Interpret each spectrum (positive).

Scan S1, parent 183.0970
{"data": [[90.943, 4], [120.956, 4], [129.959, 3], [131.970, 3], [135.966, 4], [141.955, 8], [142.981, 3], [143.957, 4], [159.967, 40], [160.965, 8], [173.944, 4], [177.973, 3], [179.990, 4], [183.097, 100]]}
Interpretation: Likely inorganic or metal-containing ion. A better scan would help confirm this. Eluted at 86 s.

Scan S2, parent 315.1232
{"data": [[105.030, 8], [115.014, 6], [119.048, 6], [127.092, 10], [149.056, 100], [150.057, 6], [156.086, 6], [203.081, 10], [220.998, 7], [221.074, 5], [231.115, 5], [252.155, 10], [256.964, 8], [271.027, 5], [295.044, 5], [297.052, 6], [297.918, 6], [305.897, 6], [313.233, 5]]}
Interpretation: Composition C18H19O5+; not identified further. A better scan would help confirm this. Much of the strong signal is not assigned to this ion. Eluted at 62 s.

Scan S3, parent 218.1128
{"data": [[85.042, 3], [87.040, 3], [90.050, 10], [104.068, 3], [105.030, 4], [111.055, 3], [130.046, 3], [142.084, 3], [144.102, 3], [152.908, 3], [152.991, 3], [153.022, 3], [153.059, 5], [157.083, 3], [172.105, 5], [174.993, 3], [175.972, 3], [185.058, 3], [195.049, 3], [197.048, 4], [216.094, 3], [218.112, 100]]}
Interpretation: Composition C8H16N3O4+; not identified further. A better scan would help confirm this. Eluted at 24 s.

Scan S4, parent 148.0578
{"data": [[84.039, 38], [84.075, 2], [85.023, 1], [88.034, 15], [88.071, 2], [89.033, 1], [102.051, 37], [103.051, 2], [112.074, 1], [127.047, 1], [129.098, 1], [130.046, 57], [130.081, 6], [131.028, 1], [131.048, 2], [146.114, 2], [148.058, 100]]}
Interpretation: Ion formula probably C3H11NNaO4+. This ion alone may not settle the call. Eluted at 14 s.

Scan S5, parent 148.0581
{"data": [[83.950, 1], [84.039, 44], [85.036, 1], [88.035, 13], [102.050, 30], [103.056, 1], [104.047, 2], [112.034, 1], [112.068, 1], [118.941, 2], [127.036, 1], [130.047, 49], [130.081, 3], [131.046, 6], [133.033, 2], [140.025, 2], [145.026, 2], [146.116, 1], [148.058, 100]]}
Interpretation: Composition C3H11NNaO4+; not identified further. This ion alone may not settle the call. Eluted at 17 s.

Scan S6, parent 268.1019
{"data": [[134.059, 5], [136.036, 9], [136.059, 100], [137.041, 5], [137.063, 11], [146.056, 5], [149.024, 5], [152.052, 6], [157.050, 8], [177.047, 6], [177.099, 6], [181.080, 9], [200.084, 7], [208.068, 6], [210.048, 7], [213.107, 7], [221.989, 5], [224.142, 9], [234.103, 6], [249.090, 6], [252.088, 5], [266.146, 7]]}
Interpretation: Tentatively Adenosine, Nc1ncnc2c1ncn2C1OC(CO)C(O)C1O or a related isomer (C10H13N5O4, [M+H]+). A better scan would help confirm this. Eluted at 25 s.
Structure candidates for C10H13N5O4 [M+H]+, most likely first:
- Adenosine, Nc1ncnc2c1ncn2C1OC(CO)C(O)C1O: 27%
- something else: 73%
Annotated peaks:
- 210.048 C8H8N3O4+ (C2H6N2 lost)
- 146.056 C4H8N3O3+
- 136.059 C4H10NO4+
- 134.059 C8H8NO+

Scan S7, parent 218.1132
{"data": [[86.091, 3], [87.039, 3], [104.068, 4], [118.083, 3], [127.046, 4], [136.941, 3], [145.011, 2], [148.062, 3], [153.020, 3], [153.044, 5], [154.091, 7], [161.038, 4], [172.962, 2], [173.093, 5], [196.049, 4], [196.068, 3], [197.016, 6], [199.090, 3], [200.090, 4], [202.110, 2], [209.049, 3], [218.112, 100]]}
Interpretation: Composition C8H16N3O4+; not identified further. A better scan would help confirm this. Eluted at 23 s.

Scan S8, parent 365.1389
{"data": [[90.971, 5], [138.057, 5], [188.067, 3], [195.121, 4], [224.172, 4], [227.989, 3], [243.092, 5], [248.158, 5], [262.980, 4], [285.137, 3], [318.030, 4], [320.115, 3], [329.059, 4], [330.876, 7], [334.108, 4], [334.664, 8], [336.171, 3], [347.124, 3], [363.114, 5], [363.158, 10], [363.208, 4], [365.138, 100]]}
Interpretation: Composition C20H22NaO5+; not identified further. This ion alone may not settle the call. Eluted at 36 s.

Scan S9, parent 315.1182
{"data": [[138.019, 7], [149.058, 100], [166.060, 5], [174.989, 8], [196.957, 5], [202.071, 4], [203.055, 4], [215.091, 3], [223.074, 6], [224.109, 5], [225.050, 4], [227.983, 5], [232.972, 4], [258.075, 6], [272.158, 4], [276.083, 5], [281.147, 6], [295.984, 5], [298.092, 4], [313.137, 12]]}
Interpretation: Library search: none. Candidate ion formulas, none certain: C14H23N2O2S2+ 0.09. Eluted at 18 s.

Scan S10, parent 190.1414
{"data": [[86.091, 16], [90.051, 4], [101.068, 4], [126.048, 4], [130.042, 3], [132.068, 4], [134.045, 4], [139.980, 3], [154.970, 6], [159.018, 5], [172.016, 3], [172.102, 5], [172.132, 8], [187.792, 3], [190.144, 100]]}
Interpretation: Ion formula probably C9H20NO3+. A better scan would help confirm this. Eluted at 27 s.

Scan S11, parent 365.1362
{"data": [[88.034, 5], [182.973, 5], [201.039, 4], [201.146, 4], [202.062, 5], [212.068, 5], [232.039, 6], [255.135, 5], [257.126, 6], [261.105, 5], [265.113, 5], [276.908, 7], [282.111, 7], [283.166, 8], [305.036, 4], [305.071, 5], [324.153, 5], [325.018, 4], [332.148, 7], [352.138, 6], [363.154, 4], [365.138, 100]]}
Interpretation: Ion formula probably C20H22NaO5+. This ion alone may not settle the call. Eluted at 42 s.

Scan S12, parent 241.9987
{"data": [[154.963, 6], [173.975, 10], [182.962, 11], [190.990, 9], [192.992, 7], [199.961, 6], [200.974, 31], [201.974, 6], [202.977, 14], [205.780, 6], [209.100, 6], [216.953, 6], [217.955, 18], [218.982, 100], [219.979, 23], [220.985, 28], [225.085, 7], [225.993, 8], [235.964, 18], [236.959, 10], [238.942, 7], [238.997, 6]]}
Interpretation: Likely inorganic or metal-containing ion. Eluted at 13 s.

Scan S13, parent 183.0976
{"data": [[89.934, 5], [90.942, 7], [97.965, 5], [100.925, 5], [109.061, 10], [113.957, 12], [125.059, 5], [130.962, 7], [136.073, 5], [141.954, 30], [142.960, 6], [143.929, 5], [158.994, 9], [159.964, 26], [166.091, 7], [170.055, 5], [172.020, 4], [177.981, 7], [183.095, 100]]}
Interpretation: Likely inorganic or metal-containing ion. A better scan would help confirm this. Eluted at 85 s.

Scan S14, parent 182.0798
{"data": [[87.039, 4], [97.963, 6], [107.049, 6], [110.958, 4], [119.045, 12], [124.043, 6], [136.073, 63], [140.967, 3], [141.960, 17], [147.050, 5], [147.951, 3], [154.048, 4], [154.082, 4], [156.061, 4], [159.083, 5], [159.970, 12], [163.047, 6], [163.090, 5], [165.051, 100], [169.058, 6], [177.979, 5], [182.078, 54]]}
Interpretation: Ion formula probably C9H12NO3+. Eluted at 22 s.

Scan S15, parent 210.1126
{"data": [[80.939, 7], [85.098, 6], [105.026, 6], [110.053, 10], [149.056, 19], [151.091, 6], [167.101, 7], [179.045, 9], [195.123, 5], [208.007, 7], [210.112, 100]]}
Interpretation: Ion formula probably C11H16NO3+. A better scan would help confirm this. Eluted at 41 s.

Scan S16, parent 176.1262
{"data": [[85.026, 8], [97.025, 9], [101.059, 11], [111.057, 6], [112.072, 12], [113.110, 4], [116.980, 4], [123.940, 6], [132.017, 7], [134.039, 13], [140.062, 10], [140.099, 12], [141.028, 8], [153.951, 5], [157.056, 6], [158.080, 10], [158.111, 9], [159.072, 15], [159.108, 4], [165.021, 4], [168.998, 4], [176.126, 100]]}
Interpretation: Ion formula probably C8H18NO3+. A better scan would help confirm this. Eluted at 17 s.

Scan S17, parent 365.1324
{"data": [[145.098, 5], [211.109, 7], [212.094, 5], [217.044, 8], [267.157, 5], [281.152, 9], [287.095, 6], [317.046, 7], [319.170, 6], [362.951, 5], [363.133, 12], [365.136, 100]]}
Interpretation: Ion formula probably C20H22NaO5+. This ion alone may not settle the call. Eluted at 105 s.

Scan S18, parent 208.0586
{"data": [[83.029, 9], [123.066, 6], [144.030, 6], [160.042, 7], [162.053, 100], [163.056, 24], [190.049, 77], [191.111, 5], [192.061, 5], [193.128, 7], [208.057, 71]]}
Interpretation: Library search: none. Candidate ion formulas, none certain: C10H10NO4+ 0.86; C8H11NNaO4+ 0.09. If right, neutral C10H9NO4, [M+H]+. Assuming C10H10NO4+: fragments: 190.049 C10H8NO3+, 162.053 C9H8NO2+, 144.030 C5H6NO4+. Losses from the precursor: H2O to 190.049, CH2O2 to 162.053. Eluted at 60 s.

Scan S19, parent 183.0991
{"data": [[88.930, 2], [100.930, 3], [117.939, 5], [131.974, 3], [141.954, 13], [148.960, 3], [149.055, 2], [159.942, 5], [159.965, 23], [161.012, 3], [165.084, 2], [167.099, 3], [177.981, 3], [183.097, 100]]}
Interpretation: Likely inorganic or metal-containing ion. A better scan would help confirm this. Eluted at 93 s.

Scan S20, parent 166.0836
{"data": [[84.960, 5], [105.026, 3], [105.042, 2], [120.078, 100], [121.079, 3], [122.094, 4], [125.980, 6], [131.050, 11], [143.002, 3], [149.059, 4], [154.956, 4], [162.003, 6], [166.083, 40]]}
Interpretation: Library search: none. Candidate ion formulas, none certain: C4H12N3O4+ 0.28. Losses from the precursor: CH2O2 to 120.078. Eluted at 39 s.

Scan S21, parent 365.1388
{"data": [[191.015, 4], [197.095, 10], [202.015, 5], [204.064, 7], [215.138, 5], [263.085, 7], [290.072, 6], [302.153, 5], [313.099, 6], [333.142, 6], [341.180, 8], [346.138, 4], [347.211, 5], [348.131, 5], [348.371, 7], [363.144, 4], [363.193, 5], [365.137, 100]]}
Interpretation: Ion formula probably C20H22NaO5+. This ion alone may not settle the call. Eluted at 52 s.

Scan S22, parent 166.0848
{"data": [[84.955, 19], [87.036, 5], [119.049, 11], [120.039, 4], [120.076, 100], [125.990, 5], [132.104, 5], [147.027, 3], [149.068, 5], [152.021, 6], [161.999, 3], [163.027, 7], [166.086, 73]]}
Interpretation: Composition C9H12NO2+; not identified further. A better scan would help confirm this. Eluted at 36 s.

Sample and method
Organism: Homo sapiens
Mass spectrometer: maXis
Clinical group: healthy
Material: feces
Study: DrugMetabolism
